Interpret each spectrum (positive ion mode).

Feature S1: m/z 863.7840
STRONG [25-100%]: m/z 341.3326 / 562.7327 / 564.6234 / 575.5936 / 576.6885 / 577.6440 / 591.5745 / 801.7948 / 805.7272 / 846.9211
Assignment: Ion formula probably C53H103N2O6+. This ion alone may not settle the call. Retention time: 27.8 min.

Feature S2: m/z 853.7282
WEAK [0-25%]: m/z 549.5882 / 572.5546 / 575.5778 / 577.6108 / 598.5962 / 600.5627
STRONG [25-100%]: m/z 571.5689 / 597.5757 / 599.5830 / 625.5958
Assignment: Ion formula C53H98NaO6+; adduct and structure open. This scan alone may not settle the call. Retention time: 27.8 min.

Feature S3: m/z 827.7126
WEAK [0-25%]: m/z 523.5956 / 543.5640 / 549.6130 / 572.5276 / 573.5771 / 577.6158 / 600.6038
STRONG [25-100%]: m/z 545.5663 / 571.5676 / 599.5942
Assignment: Ion C51H96NaO6+, likely [M+Na]+ of C51H96O6; structure open. Class: Glycerolipids. This scan alone may not settle the call. Retention time: 27.8 min.
Peak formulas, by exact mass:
  571.5676: C36H75O4+

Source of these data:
Sample origin: Homo sapiens
Acquired on: LTQ Orbitrap Velos
Preparation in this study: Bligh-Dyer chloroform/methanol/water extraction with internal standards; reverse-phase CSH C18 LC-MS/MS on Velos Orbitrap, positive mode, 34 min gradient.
Sample metadata: material: cells; strain: HEK293T; treatment: viral protein NSP5 plasmid; time: 48 h
Study: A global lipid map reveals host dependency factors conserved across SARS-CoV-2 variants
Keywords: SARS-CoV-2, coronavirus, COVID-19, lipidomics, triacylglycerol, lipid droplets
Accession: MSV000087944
